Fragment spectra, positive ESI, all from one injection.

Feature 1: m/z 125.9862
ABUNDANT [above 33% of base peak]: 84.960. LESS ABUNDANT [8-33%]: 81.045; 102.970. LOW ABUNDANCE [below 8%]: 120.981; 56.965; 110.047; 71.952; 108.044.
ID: Probably not a sample metabolite as such: calcium adduct ion, CaC3H4NO2+. Observed at 0.3 min.

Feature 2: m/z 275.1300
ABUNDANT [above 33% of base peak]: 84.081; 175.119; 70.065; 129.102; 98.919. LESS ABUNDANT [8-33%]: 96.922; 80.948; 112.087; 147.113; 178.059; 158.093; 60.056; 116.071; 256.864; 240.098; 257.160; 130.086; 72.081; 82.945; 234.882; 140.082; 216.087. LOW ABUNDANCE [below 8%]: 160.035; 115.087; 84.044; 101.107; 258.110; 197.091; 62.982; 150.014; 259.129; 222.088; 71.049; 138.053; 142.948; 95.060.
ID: Low-mass fragments fit 140.082 C6H10N3O+, 112.087 C5H10N3+, 84.081 C5H10N+, 72.081 C4H10N+, 70.065 C4H8N+. Commonly read as 84.081 (lysine or pipecolate immonium), 70.065 (proline immonium), though other structures fit. Observed at 0.4 min.

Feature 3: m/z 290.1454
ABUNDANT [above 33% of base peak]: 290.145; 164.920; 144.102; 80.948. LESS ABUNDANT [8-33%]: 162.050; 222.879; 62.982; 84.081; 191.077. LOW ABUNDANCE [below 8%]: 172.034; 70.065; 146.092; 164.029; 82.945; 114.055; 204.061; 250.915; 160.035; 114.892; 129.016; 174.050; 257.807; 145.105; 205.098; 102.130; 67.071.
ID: Low-mass fragments fit 146.092 C5H12N3O2+, 84.081 C5H10N+, 70.065 C4H8N+. Commonly read as 84.081 (lysine or pipecolate immonium), though other structures fit. Observed at 0.4 min.

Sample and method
Organism: Escherichia coli
Instrument: Q Exactive
Preparation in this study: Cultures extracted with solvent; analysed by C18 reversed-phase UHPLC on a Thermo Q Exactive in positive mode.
Method: C18 RP-UHPLC positive, Q Exactive
Title: cheese cultures - Jan 2018
Repository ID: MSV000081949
